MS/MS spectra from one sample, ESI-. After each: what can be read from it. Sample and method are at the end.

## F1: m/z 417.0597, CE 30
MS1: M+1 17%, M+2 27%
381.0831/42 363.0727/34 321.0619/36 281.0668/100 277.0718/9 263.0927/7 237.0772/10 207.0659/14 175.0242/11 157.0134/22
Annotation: Composition C17H18ClO10-; not identified further. This ion alone may not settle the call. Eluted at 1.4 min.

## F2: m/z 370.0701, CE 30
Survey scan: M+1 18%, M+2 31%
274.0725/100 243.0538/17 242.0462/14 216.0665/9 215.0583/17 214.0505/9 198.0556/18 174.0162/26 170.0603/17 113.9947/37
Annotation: Ion C16H17ClNO7-, likely [M+Cl]- of C16H17NO7; structure open. This ion alone may not settle the call. Eluted at 1.4 min.

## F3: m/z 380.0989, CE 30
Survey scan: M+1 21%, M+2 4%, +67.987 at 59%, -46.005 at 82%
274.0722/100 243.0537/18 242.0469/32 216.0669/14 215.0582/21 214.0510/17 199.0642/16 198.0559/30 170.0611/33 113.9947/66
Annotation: Composition C17H18NO9-; not identified further. This ion alone may not settle the call. Eluted at 1.4 min.

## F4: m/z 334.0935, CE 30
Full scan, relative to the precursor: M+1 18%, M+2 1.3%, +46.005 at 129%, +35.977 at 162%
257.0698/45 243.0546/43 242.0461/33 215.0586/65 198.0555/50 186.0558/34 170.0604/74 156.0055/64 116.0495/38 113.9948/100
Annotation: Peaks explained: 198.0555 C12H8NO2-, 186.0558 C11H8NO2-, 170.0604 C11H8NO-, 116.0495 C8H6N-. Ion formula probably C16H16NO7-. Eluted at 1.4 min.

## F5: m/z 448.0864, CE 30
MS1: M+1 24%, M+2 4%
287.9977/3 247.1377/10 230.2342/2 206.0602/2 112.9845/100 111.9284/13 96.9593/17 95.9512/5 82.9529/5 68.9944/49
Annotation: Likely inorganic or metal-containing ion. Eluted at 1.4 min.

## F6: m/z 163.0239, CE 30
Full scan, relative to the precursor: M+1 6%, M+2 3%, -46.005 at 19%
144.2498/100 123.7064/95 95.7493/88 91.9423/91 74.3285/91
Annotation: Ion formula probably C5H7O6-. This ion alone may not settle the call. Eluted at 1.4 min.

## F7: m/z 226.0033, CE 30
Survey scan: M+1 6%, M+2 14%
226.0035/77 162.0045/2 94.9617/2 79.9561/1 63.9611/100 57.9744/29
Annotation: Formula candidates: C5H8NO7S- (86% of fragment height). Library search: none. Eluted at 1.4 min.

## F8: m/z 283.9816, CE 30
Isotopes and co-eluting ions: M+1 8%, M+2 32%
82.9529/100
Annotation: Likely inorganic or metal-containing ion. A better scan would help confirm this. Eluted at 1.4 min.

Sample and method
Source: Arabidopsis thaliana
Mass spectrometer: Thermo Q Exactive HF hybrid Orbitrap
Preparation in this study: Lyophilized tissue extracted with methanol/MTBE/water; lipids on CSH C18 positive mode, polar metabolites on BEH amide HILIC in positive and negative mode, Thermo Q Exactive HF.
Material: plant tissue
Method: HILIC amide, negative mode
Dataset: Arabidopsis Nit1 knockout metabolomics
